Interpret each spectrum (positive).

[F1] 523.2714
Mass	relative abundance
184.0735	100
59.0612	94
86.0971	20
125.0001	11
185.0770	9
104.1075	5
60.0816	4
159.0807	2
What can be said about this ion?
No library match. Formula: undetermined. By mass alone: 104.1075 C5H14NO+, 86.0971 C5H12N+, 59.0612 C2H7N2+. RT 87 s.

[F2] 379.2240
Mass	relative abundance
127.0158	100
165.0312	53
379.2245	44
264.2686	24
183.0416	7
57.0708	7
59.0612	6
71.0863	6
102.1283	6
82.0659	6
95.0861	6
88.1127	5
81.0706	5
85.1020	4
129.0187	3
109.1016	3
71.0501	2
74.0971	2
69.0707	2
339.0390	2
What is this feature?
Ion formula probably C18H36O6P+. Possibly formed in the source. RT 87 s.
Peak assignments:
57.0708 C4H9+
71.0863 C5H11+
81.0706 C6H9+
95.0861 C7H11+
127.0158 C2H8O4P+
165.0312 C5H10O4P+
183.0416 C5H12O5P+
379.2245 C18H36O6P+ (precursor)

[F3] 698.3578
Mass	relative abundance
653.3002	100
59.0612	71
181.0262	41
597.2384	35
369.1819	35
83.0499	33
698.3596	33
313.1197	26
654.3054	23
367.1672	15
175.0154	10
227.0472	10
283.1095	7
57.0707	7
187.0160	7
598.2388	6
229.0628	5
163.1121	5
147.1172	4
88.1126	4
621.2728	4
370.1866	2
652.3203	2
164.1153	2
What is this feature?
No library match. Formula: undetermined. Neutral losses: C2H7N to 653.3002. By mass alone: 83.0499 C5H7O+, 59.0612 C2H7N2+, 57.0707 C4H9+. RT 86 s.

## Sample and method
Species: Homo sapiens
Preparation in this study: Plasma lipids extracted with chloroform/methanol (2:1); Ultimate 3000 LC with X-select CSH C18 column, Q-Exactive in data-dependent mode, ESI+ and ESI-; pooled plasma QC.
Material: plasma
Extract: chloroform/methanol (2:1)
Data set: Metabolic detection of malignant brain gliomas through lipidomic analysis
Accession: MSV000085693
